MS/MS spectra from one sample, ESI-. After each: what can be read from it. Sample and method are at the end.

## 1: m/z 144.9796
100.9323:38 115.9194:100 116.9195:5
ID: Reads as inorganic or metal-containing ion. The spectrum may be mixed. Eluted at 40.6 min. CE 21.5.

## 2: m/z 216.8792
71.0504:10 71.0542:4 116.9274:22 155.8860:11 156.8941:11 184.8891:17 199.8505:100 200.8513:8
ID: Reads as inorganic or metal-containing ion. The spectrum may be mixed. Eluted at 40.6 min. CE 21.5.

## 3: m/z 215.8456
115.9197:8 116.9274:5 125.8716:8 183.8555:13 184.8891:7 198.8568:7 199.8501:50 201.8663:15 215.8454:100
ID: Reads as inorganic or metal-containing ion. Eluted at 40.6 min. CE 21.5.

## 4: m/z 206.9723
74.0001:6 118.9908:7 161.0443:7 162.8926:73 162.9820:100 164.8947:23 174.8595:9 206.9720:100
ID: Reads as inorganic or metal-containing ion. Eluted at 40.6 min. CE 21.5.

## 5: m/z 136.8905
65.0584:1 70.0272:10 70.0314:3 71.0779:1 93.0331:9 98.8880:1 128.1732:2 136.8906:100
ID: Reads as inorganic or metal-containing ion. This scan alone may not settle the call. Eluted at 40.6 min. CE 21.5.

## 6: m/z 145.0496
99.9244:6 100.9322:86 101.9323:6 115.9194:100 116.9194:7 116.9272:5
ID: Reads as inorganic or metal-containing ion. The spectrum may be mixed. Eluted at 40.6 min. CE 21.5.

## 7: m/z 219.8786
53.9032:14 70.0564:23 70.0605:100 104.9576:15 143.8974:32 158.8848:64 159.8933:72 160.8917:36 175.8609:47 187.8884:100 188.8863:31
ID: Reads as inorganic or metal-containing ion. Eluted at 40.6 min. CE 21.5.

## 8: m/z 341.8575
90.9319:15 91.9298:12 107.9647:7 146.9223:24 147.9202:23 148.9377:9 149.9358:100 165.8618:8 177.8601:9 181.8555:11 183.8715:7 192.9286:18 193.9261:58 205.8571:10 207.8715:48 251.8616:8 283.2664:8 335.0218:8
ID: Reads as inorganic or metal-containing ion. Eluted at 40.6 min. CE 21.5.

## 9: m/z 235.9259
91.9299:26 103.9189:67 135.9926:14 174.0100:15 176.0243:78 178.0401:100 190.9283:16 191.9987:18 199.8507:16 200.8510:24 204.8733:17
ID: Reads as inorganic or metal-containing ion. This scan alone may not settle the call. Eluted at 40.6 min. CE 21.5.

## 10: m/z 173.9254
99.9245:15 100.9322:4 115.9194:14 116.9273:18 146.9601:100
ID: Reads as inorganic or metal-containing ion. Eluted at 40.6 min. CE 21.5.

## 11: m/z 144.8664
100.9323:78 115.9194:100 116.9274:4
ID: Reads as inorganic or metal-containing ion. The spectrum may be mixed. Eluted at 40.6 min. CE 21.5.

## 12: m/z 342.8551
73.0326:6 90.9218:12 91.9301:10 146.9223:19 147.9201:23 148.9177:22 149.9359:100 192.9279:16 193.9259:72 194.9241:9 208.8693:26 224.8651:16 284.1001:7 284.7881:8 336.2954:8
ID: Reads as inorganic or metal-containing ion. Eluted at 40.6 min. CE 21.5.

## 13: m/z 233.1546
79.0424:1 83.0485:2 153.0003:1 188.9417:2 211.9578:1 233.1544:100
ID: Tentative composition C15H21O2-. This scan alone may not settle the call. Eluted at 40.6 min. CE 21.5.

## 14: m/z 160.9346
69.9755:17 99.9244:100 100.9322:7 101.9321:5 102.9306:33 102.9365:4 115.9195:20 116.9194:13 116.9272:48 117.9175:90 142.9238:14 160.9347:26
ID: Reads as inorganic or metal-containing ion. The spectrum may be mixed. Eluted at 40.6 min. CE 21.5.

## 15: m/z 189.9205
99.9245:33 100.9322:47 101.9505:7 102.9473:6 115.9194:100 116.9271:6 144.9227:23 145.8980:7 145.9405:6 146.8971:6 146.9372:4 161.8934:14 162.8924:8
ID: Reads as inorganic or metal-containing ion. Eluted at 40.6 min. CE 21.5.

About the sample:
Species: Solanum lycopersicum
Acquired on: Thermo Q Exactive Plus Orbitrap
Study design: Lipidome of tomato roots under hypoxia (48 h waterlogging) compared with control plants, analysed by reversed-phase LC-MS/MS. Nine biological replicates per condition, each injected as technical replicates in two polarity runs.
Treatment: control (no waterlogging)
Strain: Moneymaker
Extract: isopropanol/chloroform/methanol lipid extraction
Material: roots
Method: C30 reversed phase, negative mode
Study: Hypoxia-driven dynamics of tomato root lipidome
